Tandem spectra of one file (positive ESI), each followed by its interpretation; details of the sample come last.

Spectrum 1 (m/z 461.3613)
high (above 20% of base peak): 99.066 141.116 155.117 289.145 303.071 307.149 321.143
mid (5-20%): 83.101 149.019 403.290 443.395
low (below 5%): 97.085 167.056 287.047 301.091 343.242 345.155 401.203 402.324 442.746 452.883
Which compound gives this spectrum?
Tentative composition C29H49O4+. A better scan would help confirm this. Some main peaks are unassigned, so the spectrum may be mixed. RT 1980 s.

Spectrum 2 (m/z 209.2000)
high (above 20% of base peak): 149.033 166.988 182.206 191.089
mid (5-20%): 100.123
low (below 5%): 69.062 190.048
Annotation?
Tentative composition C13H25N2+. A better scan would help confirm this. Some main peaks are unassigned, so the spectrum may be mixed. RT 1928 s.

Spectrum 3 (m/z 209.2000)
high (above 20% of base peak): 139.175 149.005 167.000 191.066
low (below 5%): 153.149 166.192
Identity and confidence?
Tentative composition C13H25N2+. A better scan would help confirm this. Some main peaks are unassigned, so the spectrum may be mixed. RT 1949 s.

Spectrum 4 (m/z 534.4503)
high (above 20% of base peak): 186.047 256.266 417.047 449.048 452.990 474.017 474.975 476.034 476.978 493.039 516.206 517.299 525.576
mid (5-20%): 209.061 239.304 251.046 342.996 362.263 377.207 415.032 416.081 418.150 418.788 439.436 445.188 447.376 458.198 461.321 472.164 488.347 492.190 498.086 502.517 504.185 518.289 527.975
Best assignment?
Tentative composition C33H60NO4+. A better scan would help confirm this. Some main peaks are unassigned, so the spectrum may be mixed. RT 1852 s.

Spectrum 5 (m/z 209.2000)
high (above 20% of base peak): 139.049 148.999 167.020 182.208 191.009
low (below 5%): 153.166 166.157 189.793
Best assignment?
Reads as siloxane background ion. A better scan would help confirm this. (p = 0.93). RT 1836 s.

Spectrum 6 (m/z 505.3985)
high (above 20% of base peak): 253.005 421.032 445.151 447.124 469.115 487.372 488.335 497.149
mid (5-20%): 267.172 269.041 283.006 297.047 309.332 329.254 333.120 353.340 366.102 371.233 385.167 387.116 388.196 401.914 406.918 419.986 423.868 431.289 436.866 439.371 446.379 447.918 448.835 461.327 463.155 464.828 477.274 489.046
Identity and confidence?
Tentative composition C30H53N2O4+. A better scan would help confirm this. Some main peaks are unassigned, so the spectrum may be mixed. RT 1911 s.

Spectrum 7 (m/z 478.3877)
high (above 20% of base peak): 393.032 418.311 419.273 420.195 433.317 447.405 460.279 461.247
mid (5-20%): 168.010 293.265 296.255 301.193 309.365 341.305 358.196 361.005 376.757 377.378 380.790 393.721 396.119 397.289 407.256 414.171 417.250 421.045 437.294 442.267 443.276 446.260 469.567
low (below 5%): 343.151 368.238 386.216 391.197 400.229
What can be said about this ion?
Tentative composition C29H52NO4+. A better scan would help confirm this. Some main peaks are unassigned, so the spectrum may be mixed. RT 1862 s.

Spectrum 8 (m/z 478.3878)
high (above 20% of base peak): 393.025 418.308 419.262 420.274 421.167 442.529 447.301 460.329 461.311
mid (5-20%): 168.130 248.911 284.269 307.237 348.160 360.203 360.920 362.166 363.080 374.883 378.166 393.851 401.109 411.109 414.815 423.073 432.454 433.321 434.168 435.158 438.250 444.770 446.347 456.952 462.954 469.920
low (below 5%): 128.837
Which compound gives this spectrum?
Tentative composition C29H52NO4+. A better scan would help confirm this. Some main peaks are unassigned, so the spectrum may be mixed. RT 1933 s.

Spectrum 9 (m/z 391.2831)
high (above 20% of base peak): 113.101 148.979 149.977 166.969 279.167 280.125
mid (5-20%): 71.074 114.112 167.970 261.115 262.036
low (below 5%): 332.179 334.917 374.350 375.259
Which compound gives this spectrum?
Tentative composition C24H39O4+. A better scan would help confirm this. Some main peaks are unassigned, so the spectrum may be mixed. RT 1912 s.

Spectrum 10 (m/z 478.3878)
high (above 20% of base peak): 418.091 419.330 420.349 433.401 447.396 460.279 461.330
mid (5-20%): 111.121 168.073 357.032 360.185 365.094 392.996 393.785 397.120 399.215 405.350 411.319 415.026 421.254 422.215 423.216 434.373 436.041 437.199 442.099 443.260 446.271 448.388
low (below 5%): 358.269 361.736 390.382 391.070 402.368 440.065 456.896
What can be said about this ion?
Tentative composition C29H52NO4+. A better scan would help confirm this. Some main peaks are unassigned, so the spectrum may be mixed. RT 1974 s.

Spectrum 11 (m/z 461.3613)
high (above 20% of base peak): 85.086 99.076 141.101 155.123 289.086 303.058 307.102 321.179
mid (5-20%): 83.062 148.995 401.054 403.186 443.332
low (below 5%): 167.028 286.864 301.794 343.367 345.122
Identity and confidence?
Tentative composition C29H49O4+. A better scan would help confirm this. Some main peaks are unassigned, so the spectrum may be mixed. RT 1950 s.

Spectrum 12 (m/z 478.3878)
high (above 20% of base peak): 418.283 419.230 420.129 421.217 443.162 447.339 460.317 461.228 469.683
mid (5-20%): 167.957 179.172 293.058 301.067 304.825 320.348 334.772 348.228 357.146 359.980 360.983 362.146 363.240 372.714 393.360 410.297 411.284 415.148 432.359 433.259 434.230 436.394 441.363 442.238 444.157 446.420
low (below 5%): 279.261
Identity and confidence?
Tentative composition C29H52NO4+. A better scan would help confirm this. Some main peaks are unassigned, so the spectrum may be mixed. RT 1821 s.

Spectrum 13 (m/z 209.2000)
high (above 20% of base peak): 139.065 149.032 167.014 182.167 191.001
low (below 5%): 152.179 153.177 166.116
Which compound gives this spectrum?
Reads as siloxane background ion. A better scan would help confirm this. (p = 0.93). RT 1867 s.

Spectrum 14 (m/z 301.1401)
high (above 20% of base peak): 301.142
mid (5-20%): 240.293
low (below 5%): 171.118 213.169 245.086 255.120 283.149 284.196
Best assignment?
Ion formula C16H22NaO4+; adduct and structure open. This ion alone may not settle the call. RT 1966 s.

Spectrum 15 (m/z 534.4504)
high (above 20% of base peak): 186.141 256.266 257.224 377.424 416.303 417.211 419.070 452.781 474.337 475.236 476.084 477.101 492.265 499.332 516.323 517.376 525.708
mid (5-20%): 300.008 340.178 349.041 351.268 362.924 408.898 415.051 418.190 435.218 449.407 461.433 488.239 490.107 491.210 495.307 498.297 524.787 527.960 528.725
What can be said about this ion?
Tentative composition C33H60NO4+. A better scan would help confirm this. RT 1954 s.

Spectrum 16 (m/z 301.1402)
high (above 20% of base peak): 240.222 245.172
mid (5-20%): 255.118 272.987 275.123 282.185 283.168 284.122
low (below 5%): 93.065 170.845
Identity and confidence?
Tentative composition C16H22NaO4+. This ion alone may not settle the call. RT 1915 s.

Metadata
Instrument: LTQ Velos ETD
Method: LC-MS/MS lipidomics, positive mode
Run type: pooled QC
Project: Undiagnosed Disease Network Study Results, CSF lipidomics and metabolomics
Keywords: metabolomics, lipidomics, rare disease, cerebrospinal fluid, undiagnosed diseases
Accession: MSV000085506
